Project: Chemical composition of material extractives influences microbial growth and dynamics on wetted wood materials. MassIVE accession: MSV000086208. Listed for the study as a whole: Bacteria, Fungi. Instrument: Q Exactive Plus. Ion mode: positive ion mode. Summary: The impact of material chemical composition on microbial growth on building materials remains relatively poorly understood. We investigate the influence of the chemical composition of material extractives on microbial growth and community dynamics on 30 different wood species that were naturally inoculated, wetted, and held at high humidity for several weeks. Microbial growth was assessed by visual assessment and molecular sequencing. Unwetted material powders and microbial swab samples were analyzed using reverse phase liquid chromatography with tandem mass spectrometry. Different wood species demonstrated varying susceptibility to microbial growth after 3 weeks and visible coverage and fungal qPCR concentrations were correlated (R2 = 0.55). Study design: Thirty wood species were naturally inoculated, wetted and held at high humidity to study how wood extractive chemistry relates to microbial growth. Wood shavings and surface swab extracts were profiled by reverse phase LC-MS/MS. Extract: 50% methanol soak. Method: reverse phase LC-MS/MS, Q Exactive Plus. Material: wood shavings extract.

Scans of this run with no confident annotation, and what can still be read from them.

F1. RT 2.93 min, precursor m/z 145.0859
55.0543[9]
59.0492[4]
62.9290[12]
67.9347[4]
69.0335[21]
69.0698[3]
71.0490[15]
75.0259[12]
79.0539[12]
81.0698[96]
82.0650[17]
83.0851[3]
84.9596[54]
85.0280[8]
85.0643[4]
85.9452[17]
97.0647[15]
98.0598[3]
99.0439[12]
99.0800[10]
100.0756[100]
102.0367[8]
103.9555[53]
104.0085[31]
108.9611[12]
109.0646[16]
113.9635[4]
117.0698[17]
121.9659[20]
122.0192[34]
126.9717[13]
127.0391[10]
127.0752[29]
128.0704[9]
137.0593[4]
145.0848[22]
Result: Ion C7H13O3+, likely [M+H]+ of C7H12O3; structure open. Some main peaks are unassigned, so the spectrum may be mixed.

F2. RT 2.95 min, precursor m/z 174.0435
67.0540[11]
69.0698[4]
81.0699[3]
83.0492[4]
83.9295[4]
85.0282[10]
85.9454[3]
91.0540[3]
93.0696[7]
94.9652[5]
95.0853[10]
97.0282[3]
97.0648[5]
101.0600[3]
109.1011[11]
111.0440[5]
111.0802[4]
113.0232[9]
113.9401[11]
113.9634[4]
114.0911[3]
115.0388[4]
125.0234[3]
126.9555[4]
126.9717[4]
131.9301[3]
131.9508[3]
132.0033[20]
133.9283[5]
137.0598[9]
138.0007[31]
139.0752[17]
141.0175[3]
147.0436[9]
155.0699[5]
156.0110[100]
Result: Low-mass fragments fit 95.0853 C7H11+, 67.0540 C5H7+. Formula: undetermined. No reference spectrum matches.

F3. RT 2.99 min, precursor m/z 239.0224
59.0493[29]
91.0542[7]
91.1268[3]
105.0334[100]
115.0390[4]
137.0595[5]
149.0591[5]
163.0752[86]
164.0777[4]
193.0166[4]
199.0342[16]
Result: Low-mass fragments fit 91.0542 C7H7+, 59.0493 C3H7O+. Formula: undetermined. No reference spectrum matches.

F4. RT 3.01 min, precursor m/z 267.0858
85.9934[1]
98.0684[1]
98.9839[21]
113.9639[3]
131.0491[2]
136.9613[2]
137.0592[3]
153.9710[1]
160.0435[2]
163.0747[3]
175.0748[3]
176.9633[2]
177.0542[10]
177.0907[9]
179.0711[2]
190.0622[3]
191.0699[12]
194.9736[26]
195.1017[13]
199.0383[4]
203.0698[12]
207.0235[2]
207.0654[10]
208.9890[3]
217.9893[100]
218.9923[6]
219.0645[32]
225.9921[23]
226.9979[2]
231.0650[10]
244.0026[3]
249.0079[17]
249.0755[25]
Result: Ion C13H15O6+, likely [M+H]+ of C13H14O6; structure open. Some main peaks are unassigned, so the spectrum may be mixed.

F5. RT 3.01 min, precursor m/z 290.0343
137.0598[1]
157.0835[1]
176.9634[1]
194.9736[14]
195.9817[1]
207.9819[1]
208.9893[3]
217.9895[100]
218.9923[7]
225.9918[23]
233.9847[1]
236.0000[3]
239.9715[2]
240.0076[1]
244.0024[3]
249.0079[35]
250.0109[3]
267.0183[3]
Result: Ranked ion formulas (unconfirmed): C10H12NO7S+ (score 0.40, explains 82%). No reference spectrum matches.

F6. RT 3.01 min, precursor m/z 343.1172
66.0425[2]
75.0260[19]
98.9840[2]
103.0540[3]
105.0332[17] C7H5O+
114.8619[2]
123.0440[13] C7H7O2+
124.0392[4]
131.0489[14] C9H7O+
137.0594[22] C8H9O2+
147.0438[4] C9H7O2+ (C10H12O4 lost)
149.0593[2]
161.0591[4]
163.0759[17] C10H11O2+ (C9H8O4 lost)
165.0541[3]
170.9953[3]
189.0200[3]
189.0543[100] C11H9O3+ (C8H10O3 lost)
190.0582[5]
194.9721[3]
201.0537[3]
203.0703[16] C12H11O3+ (C7H8O3 lost)
212.9888[2]
237.0893[3]
246.9055[2]
247.0759[4]
265.0858[5] C17H13O3+ (C2H6O3 lost)
271.0950[3]
279.1021[3]
294.7826[3]
297.1123[5] C18H17O4+ (CH2O2 lost)
305.9908[3]
307.0961[3]
311.0562[4]
327.0757[4]
337.6792[2]
Result: Ion formula probably C19H19O6+. Estimated probability 0.65.

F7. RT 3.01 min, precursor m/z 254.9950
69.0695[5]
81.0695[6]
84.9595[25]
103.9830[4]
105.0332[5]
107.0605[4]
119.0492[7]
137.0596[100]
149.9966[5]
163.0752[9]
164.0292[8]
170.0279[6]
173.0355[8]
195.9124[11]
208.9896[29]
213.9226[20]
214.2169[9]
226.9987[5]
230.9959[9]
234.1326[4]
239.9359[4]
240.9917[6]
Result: Precursor loses CH2O2 to 208.9896. Ranked ion formulas (unconfirmed): C12H9Cl2O2+ (score 0.10, explains 42%). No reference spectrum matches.

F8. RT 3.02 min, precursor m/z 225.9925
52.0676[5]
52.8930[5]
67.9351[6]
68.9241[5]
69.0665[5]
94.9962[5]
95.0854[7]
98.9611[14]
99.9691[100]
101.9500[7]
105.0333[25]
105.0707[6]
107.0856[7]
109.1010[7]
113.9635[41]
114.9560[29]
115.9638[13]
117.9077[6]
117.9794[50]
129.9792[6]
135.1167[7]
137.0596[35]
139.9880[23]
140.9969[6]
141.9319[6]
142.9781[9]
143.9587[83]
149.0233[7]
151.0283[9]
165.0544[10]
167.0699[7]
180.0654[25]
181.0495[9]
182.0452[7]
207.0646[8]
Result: Formula: undetermined. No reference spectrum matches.

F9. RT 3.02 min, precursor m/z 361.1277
75.0258[1]
123.0441[4]
131.0489[14] C9H7O+
137.0596[16] C8H9O2+
149.0603[2]
161.0596[2]
163.0750[4] C10H11O2+ (C9H10O5 lost)
177.0545[32] C10H9O3+ (C9H12O4 lost)
178.0575[1]
189.0542[100] C11H9O3+ (C8H12O4 lost)
190.0579[5]
203.0703[7] C12H11O3+ (C7H10O4 lost)
247.0759[1]
265.0862[2]
297.1115[2]
313.0147[5]
314.0228[4]
325.1047[1]
Result: Ion C19H21O7+, likely [M+H]+ of C19H20O7; structure open. Estimated probability 0.79.

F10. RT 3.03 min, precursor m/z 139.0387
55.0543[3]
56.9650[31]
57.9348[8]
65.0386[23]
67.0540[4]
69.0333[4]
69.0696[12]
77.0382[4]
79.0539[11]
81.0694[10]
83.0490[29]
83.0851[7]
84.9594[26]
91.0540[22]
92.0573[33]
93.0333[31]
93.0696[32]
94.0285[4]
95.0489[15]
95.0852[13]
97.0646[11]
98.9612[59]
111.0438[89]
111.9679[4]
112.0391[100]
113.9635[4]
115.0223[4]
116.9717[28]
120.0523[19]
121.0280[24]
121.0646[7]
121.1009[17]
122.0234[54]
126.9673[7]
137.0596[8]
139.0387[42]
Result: Ion C7H7O3+, likely [M+H]+ of C7H6O3; structure open. Some main peaks are unassigned, so the spectrum may be mixed.

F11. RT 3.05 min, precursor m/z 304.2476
59.0173[3]
69.0698[100] C5H9+
75.0259[6]
80.1083[3]
97.8826[3]
111.1166[90] C8H15+ (C8H19NO4 lost)
123.0438[16] C7H7O2+ (C9H27NO2 lost)
137.0596[5] C8H9O2+ (C8H25NO2 lost)
137.9281[4]
171.0987[5]
190.8719[7]
208.8825[15]
235.8704[6]
286.2190[47]
287.3432[5]
Result: Likely 2,2,4-Trimethyl-1,3-pentadienol diisobutyrate, CC(C)C(=O)OCC(C)(C)C(OC(=O)C(C)C)C(C)C (C16H30O4, [M+NH4]+). Estimated probability 0.84.
Candidates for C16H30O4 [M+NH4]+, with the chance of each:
2,2,4-Trimethyl-1,3-pentadienol diisobutyrate, CC(C)C(=O)OCC(C)(C)C(OC(=O)C(C)C)C(C)C: 0.84
other: 0.16

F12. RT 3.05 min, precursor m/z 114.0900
57.0699[1] C4H9+ (C2H3NO lost)
59.0491[1] C3H7O+ (C3H5N lost)
65.0385[1] C5H5+ (CH7NO lost)
67.0543[9] C5H7+ (CH5NO lost)
68.0493[1] C4H6N+ (C2H6O lost)
68.0575[2]
69.0698[11] C5H9+ (CH3NO lost)
71.0491[3] C4H7O+ (C2H5N lost)
72.0806[1] C4H10N+ (C2H2O lost)
72.9370[4]
73.0646[2] C4H9O+ (C2H3N lost)
79.0541[7] C6H7+ (H2O + NH3 lost)
85.0646[1] C5H9O+ (CH3N lost)
95.0490[4]
96.0806[5] C6H10N+ (H2O lost)
97.0645[4] C6H9O+ (NH3 lost)
114.0912[100] C6H12NO+ (precursor)
Result: Ion C6H12NO+, likely [M+H]+ of C6H11NO; structure open. Estimated probability 0.86.

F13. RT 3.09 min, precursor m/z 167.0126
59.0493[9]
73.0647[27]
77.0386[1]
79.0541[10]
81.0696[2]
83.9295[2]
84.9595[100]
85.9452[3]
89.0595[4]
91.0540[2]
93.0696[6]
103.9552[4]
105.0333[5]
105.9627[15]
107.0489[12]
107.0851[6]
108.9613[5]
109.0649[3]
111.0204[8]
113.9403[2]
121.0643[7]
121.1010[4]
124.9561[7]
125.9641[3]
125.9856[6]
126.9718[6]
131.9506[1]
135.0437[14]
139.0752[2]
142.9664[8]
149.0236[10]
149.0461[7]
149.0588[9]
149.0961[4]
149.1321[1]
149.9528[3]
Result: Low-mass fragments fit 59.0493 C3H7O+. Formula: undetermined. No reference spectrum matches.

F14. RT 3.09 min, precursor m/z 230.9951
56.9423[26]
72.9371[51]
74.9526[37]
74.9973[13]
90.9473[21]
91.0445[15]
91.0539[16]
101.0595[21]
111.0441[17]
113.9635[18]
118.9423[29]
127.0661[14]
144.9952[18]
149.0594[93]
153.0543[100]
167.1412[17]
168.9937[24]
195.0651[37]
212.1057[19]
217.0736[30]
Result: Precursor loses C3H2O3 to 144.9952. Low-mass fragments fit 91.0539 C7H7+. Formula: undetermined. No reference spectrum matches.

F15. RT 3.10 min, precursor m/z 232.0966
72.9368[3]
74.9523[1]
84.9595[12]
84.9895[1]
90.9473[2]
95.0852[2] C7H11+ (C6H3NO3 lost)
109.0637[2] C7H9O+ (C6H5NO2 lost)
111.0438[3] C6H7O2+ (C7H7NO lost)
137.0598[4] C8H9O2+ (C5H5NO lost)
194.9409[2]
213.9229[2]
215.1277[3]
217.0724[16]
232.0964[100] C13H14NO3+ (precursor)
Result: Ion formula probably C13H14NO3+. A better scan would help confirm this. Estimated probability 0.89.

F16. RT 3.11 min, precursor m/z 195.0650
81.0334[60] C5H5O+ (C5H6O3 lost)
83.9296[6]
85.9451[6]
89.0596[20]
91.0541[7] C7H7+ (C3H4O4 lost)
92.9663[6]
93.0333[7] C6H5O+ (C4H6O3 lost)
95.0856[5] C7H11+ (C3O4 lost)
107.0489[8] C7H7O+ (C3H4O3 lost)
108.9611[8]
109.0282[12] C6H5O2+ (C4H6O2 lost)
109.9587[16]
111.0440[3]
113.9403[17]
113.9633[13]
121.0647[9] C8H9O+ (C2H2O3 lost)
121.1008[6]
125.0594[50] C7H9O2+ (C3H2O2 lost)
125.9641[6]
126.9719[10]
131.9505[10]
133.0856[5]
135.0436[12] C8H7O2+ (C2H4O2 lost)
137.0594[9] C8H9O2+ (C2H2O2 lost)
148.0393[8]
149.0594[51] C9H9O2+ (CH2O2 lost)
153.0543[100] C8H9O3+ (C2H2O lost)
154.9669[12]
158.9737[6]
161.0961[6]
163.0388[10] C9H7O3+ (CH4O lost)
163.0750[54]
177.0544[9] C10H9O3+ (H2O lost)
177.0906[24]
177.1632[16]
195.0652[6] C10H11O4+ (precursor)
Result: Ion C10H11O4+, likely [M+H]+ of C10H10O4; structure open. Estimated probability 0.78.
